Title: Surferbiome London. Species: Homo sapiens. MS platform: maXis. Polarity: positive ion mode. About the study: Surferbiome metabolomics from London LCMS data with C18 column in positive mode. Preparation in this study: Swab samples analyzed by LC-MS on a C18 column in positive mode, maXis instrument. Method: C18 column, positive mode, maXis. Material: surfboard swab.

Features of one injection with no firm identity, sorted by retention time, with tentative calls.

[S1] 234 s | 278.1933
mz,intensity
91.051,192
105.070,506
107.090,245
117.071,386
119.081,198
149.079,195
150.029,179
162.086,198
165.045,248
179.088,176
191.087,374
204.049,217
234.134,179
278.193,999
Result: Fragments with one fitting formula: 105.070 C8H9+. No confident formula. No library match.

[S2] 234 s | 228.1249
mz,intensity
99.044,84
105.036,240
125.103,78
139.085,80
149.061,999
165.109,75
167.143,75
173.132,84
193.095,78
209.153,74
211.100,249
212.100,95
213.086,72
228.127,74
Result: Tentative composition C11H18NO4+. This scan alone may not settle the call.

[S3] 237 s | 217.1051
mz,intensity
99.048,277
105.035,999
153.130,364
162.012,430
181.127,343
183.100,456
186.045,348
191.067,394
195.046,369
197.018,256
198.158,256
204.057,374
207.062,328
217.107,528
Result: Losses from the precursor: HCl to 181.127. No confident formula. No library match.

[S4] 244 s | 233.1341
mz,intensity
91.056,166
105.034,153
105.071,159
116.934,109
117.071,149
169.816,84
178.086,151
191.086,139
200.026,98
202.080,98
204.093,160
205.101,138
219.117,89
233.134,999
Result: The ion at 117.071 would be the monomer if this is a proton-bound dimer. Losses from the precursor: C2H4 to 205.101, C3H6 to 191.086. No confident formula. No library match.

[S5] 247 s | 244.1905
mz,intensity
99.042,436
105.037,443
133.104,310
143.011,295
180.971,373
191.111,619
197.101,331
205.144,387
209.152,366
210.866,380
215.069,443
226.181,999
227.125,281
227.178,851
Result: Tentative composition C13H26NO3+. This ion alone may not settle the call. Some main peaks are unassigned, so the spectrum may be mixed.

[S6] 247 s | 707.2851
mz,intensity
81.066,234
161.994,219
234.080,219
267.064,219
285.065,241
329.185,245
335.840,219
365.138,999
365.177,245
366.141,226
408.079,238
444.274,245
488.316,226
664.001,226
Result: No confident formula. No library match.

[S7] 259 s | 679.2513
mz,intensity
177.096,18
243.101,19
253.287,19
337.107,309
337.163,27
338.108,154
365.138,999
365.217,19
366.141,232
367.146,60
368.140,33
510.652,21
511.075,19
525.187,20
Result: Tentative formulas, best first: C38H40NaO10+ 0.11. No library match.

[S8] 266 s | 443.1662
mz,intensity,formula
90.054,91,
91.042,98,
129.060,98,
132.102,162,
132.843,79,
181.052,87,
233.079,999,C13H13O4+
234.086,323,C11H15NaO4+•
235.088,87,
243.023,83,
250.083,86,
293.112,78,C17H18NaO3+
325.108,86,
367.275,83,
Result: Tentative composition C22H28NaO8+. This scan alone may not settle the call. Confidence 0.78.

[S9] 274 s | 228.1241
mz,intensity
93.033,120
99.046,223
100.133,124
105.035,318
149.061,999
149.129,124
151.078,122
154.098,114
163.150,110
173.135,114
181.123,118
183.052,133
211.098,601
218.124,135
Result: Tentative composition C11H18NO4+. This spectrum alone may not be enough to confirm it.

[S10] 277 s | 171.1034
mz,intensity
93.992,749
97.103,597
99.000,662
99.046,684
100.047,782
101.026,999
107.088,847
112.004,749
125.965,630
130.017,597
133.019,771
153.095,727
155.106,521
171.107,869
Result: Losses from the precursor: C2H2O3 to 97.103. No confident formula. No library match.

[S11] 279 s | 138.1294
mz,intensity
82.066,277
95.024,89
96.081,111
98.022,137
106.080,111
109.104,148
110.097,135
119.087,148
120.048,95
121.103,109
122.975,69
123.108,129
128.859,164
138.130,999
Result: Losses from the precursor: NH3 to 121.103, C2H4 to 110.097, C3H6 to 96.081, C4H8 to 82.066. Fragments with one fitting formula: 96.081 C6H10N+. No confident formula. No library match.

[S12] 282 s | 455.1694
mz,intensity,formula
118.093,74,
130.962,60,
146.885,74,
170.963,60,
214.179,69,
220.269,74,
233.081,999,C13H13O4+
233.129,79,
234.086,110,
245.080,142,C14H13O4+
251.081,69,
287.022,61,
338.224,60,
414.506,69,
Result: Tentative composition C23H28NaO8+. This scan alone may not settle the call. Confidence 0.82.

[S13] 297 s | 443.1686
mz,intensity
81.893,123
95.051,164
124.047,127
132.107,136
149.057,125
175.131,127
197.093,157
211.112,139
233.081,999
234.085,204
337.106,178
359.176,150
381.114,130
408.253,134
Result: Tentative composition C22H28NaO8+. Some main peaks are unassigned, so the spectrum may be mixed.

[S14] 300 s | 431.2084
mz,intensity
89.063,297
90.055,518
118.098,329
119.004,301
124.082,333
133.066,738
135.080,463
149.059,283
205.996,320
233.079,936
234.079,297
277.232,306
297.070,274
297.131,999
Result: Fragments with one fitting formula: 118.098 C4H12N3O+, 90.055 C3H8NO2+. No confident formula. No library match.

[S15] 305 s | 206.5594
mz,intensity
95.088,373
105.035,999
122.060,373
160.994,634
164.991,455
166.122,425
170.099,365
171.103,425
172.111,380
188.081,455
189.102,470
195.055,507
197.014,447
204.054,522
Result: No confident formula. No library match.

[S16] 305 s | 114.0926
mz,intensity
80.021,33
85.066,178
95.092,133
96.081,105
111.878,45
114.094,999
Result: Losses from the precursor: H2O to 96.081. Fragments with one fitting formula: 96.081 C6H10N+. No confident formula. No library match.

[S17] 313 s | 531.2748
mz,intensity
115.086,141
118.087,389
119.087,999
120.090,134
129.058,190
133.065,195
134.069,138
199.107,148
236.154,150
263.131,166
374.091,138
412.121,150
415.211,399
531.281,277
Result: Fragments with one fitting formula: 118.087 C5H12NO2+, 115.086 C5H11N2O+. No confident formula. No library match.

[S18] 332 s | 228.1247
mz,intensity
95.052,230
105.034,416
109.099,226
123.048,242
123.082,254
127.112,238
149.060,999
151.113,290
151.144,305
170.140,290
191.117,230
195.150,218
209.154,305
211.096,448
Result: Tentative composition C11H18NO4+. This spectrum alone may not be enough to confirm it.

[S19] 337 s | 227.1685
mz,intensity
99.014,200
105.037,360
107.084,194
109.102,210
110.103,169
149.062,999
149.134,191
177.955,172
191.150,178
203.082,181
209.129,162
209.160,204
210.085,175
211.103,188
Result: No confident formula. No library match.

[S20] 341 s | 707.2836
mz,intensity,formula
160.994,155,
227.191,157,
252.162,138,
275.214,165,
357.148,138,C24H21O3+
365.132,999,
366.138,191,
367.126,152,
391.082,155,C22H15O7+
407.040,128,C21H11O9+
409.051,165,
410.058,145,C19H15NaO9+•
582.125,155,
673.050,126,
Result: Tentative composition C40H44NaO10+. This ion alone may not settle the call. Confidence 0.55.

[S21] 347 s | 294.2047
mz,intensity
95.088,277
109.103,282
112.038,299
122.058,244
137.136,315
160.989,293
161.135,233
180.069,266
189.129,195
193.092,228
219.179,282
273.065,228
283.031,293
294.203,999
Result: The ion is C15H29NNaO3+. This ion alone may not settle the call.

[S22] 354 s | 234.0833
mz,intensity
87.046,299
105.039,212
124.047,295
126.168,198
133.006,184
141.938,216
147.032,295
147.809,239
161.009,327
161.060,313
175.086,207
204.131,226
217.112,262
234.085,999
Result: Losses from the precursor: C5H7NO3 to 105.039. No confident formula. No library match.

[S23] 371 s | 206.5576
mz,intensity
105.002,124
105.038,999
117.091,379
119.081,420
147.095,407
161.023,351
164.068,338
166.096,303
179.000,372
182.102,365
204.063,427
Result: No confident formula. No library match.

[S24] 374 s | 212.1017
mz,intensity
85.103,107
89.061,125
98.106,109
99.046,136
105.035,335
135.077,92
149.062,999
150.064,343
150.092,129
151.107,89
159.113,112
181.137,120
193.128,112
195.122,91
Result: No confident formula. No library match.

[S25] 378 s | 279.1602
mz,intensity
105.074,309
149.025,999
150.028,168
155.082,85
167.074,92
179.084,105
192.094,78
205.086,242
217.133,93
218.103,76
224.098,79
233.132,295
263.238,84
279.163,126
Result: Tentative composition C16H23O4+. Some main peaks are unassigned, so the spectrum may be mixed.

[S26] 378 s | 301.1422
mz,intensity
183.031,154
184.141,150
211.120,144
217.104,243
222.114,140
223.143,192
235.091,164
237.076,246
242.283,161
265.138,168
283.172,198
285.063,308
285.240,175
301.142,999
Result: Tentative composition C16H22NaO4+. This ion alone may not settle the call. Some main peaks are unassigned, so the spectrum may be mixed.

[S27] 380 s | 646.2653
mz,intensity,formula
149.064,257,
150.067,253,C9H10O2+•
203.063,139,
209.112,120,
247.128,122,
315.124,346,C21H17NO2+•
316.126,160,
333.153,133,C15H25O8+
337.105,999,C20H17O5+
360.073,148,
365.144,185,C15H25O10+
366.142,129,
434.040,120,
503.184,126,C33H27O5+
Result: Tentatively Diethylene glycol dibenzoate, O=C(OCCOCCOC(=O)c1ccccc1)c1ccccc1 (C18H18O5, [2M+NH4]+). This ion alone may not settle the call. Confidence 0.60.

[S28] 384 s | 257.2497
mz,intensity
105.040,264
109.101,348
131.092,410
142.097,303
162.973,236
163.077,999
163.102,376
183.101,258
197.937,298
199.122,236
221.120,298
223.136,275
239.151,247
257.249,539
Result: No confident formula. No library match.

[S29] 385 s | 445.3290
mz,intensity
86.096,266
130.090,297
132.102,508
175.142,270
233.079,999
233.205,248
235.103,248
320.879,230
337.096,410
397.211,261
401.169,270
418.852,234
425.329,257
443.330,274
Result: Fragments with one fitting formula: 132.102 C6H14NO2+, 86.096 C5H12N+. Possible markers: 86.096 (leucine or isoleucine immonium). No confident formula. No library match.
